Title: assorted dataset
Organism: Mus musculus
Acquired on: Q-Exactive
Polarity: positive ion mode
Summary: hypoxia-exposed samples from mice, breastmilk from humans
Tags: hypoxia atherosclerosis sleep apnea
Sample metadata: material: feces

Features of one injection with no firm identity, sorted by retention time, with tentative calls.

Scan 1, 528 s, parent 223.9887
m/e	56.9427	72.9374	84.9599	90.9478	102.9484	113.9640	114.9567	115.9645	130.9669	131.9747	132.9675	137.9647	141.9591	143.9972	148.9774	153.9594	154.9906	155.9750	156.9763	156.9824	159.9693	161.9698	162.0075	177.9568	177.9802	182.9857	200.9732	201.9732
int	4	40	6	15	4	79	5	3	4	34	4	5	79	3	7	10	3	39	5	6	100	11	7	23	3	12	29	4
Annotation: Likely inorganic or metal-containing ion. Confidence 0.80.

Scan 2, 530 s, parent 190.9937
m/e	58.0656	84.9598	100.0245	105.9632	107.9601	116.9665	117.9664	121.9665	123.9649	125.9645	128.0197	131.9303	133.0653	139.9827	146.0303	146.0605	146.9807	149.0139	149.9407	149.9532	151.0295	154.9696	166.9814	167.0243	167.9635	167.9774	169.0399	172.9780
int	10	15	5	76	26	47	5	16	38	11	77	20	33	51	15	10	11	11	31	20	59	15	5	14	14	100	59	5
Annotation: Likely inorganic or metal-containing ion. Confidence 0.80.

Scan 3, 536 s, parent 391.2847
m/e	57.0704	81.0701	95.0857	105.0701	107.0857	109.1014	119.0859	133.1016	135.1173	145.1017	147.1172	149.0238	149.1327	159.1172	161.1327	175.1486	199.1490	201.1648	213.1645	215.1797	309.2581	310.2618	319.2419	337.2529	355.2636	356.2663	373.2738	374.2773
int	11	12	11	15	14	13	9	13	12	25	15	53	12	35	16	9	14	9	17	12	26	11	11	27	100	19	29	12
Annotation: Likely 12-Ketolithocholic acid, CC(CCC(=O)O)C1CCC2C3CCC4CC(O)CCC4(C)C3CC(=O)C12C or a close isomer (C24H38O4, [M+H]+). Class: Steroids and steroid derivatives. Confidence 0.74.
Peak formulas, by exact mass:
373.2738 C24H37O3+ loss of H2O
355.2636 C24H35O2+ loss of 2 H2O
337.2529 C24H33O+ loss of 3 H2O
319.2419 C24H31+ loss of H8O4
309.2581 C23H33+ loss of CH6O4
215.1797 C16H23+
213.1645 C16H21+
201.1648 C15H21+
199.1490 C15H19+
175.1486 C13H19+
161.1327 C12H17+
159.1172 C12H15+
149.1327 C11H17+
149.0238 C8H5O3+
147.1172 C11H15+
145.1017 C11H13+
135.1173 C10H15+
133.1016 C10H13+
119.0859 C9H11+
109.1014 C8H13+
107.0857 C8H11+
105.0701 C8H9+
95.0857 C7H11+
81.0701 C6H9+
57.0704 C4H9+
Candidates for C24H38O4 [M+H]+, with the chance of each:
23% 12-Ketolithocholic acid, CC(CCC(=O)O)C1CCC2C3CCC4CC(O)CCC4(C)C3CC(=O)C12C
12% 3beta-Hydroxy-11-oxo-5beta-cholan-24-oic Acid, CC(CCC(=O)O)C1CCC2C3CCC4CC(O)CCC4(C)C3C(=O)CC12C
6% 3alpha,7beta-Dihydroxy-5beta-chol-22-en-24-oic Acid, CC(C=CC(=O)O)C1CCC2C3C(O)CC4CC(O)CCC4(C)C3CCC12C
5% 7beta-Hydroxy-12-oxo-5beta-cholan-24-oic Acid, CC(CCC(=O)O)C1CCC2C3C(O)CC4CCCCC4(C)C3CC(=O)C12C
54% other

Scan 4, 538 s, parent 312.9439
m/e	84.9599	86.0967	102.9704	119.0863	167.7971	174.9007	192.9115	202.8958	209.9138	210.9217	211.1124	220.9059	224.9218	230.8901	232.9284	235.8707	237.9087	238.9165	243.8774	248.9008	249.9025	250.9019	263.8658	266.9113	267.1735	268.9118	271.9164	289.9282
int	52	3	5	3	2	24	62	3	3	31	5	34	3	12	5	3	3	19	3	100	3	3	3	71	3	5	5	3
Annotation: Likely inorganic or metal-containing ion. Confidence 0.80.

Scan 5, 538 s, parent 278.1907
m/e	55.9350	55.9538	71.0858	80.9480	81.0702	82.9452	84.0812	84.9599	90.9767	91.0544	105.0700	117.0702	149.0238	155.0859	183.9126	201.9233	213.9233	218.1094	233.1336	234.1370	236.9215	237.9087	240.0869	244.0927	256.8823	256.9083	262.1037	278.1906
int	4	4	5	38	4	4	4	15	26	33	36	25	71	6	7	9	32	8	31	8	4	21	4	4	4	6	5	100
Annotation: Ion formula C20H24N+; adduct and structure open.
